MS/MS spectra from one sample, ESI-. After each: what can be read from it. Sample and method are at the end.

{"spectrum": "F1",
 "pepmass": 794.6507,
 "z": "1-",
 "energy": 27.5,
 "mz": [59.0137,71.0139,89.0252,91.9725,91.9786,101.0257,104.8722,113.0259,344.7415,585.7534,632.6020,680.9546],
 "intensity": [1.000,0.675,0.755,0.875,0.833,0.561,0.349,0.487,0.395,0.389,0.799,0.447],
 "label": ["C2H3O2-","C3H3O2-","C3H5O3-","","","C4H5O3-","","C5H5O3-","","","C41H78NO3-",""]}
Result: Tentatively the lipid HexCer 41:2;O2 (C47H89NO8, [M-H]-). Retention 901 s.

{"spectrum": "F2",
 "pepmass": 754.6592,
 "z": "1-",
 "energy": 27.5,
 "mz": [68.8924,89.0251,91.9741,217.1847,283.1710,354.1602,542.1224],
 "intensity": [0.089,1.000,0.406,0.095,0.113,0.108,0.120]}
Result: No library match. Candidate ion formulas, none certain: C45H88NO7- (score 0.37, explains 80%). By mass alone: 89.0251 C3H5O3-. Retention 950 s.

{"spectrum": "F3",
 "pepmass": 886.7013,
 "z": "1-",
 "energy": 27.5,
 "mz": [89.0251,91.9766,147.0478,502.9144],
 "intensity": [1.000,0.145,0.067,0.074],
 "label": ["C3H5O3-","","",""]}
Result: Tentatively the lipid HexCer 42:1;O3 (C48H93NO9, [M+CH3COO]-). Retention 974 s.

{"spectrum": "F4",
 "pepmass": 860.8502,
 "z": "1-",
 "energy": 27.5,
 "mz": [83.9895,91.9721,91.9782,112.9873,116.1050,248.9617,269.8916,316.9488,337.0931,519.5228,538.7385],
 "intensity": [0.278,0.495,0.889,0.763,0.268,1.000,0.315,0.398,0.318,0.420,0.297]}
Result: Reads as salt cluster ion (C13H13O26Na12-). Retention 1182 s.

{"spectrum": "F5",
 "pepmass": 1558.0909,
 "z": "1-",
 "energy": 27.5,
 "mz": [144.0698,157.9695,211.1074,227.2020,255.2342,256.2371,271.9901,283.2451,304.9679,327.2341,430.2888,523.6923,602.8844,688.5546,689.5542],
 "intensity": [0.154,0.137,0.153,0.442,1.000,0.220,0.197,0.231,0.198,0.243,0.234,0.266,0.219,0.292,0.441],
 "label": ["","","","C14H27O2-","C16H31O2-","","","","","","","","","",""]}
Result: Tentatively the lipid PC 36:5 (C44H78NO8P, [2M-H]-). This ion alone may not settle the call. Retention 512 s.

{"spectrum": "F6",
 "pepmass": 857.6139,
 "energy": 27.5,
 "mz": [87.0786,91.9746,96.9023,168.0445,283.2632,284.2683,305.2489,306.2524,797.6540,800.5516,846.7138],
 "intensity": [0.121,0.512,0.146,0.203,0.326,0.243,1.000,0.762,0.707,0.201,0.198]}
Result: Likely the lipid PC 38:3 (C46H86NO8P, [M+HCOO]-). What was isolated is the M+1 isotope of that ion. Retention 811 s.

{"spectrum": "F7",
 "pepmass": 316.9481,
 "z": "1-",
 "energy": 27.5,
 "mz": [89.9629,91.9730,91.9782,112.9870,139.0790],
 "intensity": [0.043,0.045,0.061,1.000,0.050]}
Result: Reads as inorganic or metal-containing ion. Retention 1179 s.

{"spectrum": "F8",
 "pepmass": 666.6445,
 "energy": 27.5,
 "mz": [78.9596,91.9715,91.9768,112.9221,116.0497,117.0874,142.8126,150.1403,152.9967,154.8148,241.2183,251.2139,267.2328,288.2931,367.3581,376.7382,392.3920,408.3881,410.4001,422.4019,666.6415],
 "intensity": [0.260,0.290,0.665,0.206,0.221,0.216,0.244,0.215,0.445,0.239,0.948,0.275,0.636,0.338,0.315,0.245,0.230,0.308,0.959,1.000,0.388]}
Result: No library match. Candidate ion formulas, none certain: C42H84NO4- (score 0.53, explains 52%). Assuming C42H84NO4-: fragment formulas: 422.4019 C27H52NO2-, 410.4001 C26H52NO2-, 408.3881 C26H50NO2-, 392.3920 C26H50NO-, 367.3581 C24H47O2-, 288.2931 C17H38NO2-, 267.2328 C17H31O2-, 241.2183 C15H29O2-, 116.0497 C8H6N-. Retention 1032 s.

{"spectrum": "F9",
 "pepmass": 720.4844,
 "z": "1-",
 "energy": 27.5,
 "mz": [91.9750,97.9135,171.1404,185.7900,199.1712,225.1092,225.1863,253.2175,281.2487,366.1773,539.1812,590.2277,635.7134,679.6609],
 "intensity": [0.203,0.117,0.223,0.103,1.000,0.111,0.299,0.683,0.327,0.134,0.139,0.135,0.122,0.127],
 "label": ["","","C10H19O2-","","C12H23O2-","","C14H25O2-","C16H29O2-","C18H33O2-","","","","",""]}
Result: Ion C37H71NO10P-, likely [M+HCOO]- of C36H70NO8P; structure open. Likely class: Glycerophospholipids. Retention 364 s.

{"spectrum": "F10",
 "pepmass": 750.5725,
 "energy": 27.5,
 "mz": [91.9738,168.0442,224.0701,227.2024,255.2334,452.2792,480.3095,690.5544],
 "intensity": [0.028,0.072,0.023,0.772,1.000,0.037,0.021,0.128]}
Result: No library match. Candidate ion formulas, none certain: C47H76NO6- (score 0.11, explains 91%). The spectrum may be mixed. Retention 511 s.

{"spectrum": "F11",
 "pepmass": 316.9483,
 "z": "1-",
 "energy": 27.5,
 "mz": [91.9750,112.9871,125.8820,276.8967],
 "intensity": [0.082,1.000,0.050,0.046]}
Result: Reads as inorganic or metal-containing ion. Retention 1126 s.

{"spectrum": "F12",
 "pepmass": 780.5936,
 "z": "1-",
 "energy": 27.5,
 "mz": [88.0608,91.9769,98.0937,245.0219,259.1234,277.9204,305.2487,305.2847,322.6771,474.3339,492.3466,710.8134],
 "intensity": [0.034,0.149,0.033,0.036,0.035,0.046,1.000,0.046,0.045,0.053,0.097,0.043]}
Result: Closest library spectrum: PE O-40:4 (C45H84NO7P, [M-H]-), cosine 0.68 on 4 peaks; too weak to name it. No formula scored well. Retention 959 s.

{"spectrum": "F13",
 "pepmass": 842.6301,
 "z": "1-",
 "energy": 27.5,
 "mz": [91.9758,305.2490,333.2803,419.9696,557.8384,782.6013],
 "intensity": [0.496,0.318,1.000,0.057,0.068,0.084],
 "label": ["","C20H33O2-","C22H37O2-","","",""]}
Result: Tentatively the lipid HexCer 42:3;O2 (C48H89NO8, [M+Cl]-). This ion alone may not settle the call. Retention 801 s.

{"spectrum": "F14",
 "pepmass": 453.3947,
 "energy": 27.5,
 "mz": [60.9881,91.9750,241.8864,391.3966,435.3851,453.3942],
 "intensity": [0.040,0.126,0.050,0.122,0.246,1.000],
 "label": ["","","","C27H51O- (loss of CH2O3)","C28H51O3- (loss of H2O)","C28H53O4- (precursor)"]}
Result: Tentatively the lipid FA 28:1;O2 (C28H54O4, [M-H]-). Retention 347 s.

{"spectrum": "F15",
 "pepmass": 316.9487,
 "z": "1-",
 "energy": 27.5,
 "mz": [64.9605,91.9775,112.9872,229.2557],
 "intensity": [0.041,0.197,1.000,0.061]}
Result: Reads as inorganic or metal-containing ion. Retention 1059 s.

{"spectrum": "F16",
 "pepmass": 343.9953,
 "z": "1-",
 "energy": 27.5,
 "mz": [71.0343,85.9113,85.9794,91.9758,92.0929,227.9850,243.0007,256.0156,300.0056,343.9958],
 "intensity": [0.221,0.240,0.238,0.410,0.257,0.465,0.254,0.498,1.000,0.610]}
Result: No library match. Candidate ion formulas, none certain: C8H12NO10P2- (score 0.23, explains 73%). Neutral losses: CO2 to 300.0056. Retention 1120 s.

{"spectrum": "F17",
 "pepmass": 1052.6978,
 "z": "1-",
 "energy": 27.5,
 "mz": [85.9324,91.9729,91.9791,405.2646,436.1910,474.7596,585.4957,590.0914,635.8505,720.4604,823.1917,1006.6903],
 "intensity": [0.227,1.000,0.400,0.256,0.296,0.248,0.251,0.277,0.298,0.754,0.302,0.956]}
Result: Tentative composition C61H99NO11P-. Much of the strong signal is not assigned to this ion. Retention 878 s.

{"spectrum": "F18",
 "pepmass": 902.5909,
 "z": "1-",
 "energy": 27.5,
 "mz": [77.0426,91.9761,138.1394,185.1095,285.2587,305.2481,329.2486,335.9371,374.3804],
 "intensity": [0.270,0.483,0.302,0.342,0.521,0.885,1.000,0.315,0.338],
 "label": ["","","","","C21H33-","C20H33O2-","C22H33O2-","","C26H48N-"]}
Result: Ion C51H85NO10P-, likely [M+HCOO]- of C50H84NO8P; structure open. Likely class: Glycerophospholipids. Retention 559 s.

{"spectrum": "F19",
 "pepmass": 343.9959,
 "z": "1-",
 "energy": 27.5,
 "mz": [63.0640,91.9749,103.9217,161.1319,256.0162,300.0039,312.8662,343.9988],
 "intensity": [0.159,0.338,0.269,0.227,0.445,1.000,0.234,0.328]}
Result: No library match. Candidate ion formulas, none certain: C8H12NO10P2- (score 0.14, explains 54%). Retention 1059 s.

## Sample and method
Organism: Mus musculus
Mass spectrometer: Thermo Q Exactive Orbitrap
Material: blood plasma
Treatment: vehicle
Medium: linoleic acid-enriched diet
Sample: chromatography: Reversed phase; Thermo Acclaim C30 (150 x 2.1mm,3um); diet: LA; sample source: Plasma
Title: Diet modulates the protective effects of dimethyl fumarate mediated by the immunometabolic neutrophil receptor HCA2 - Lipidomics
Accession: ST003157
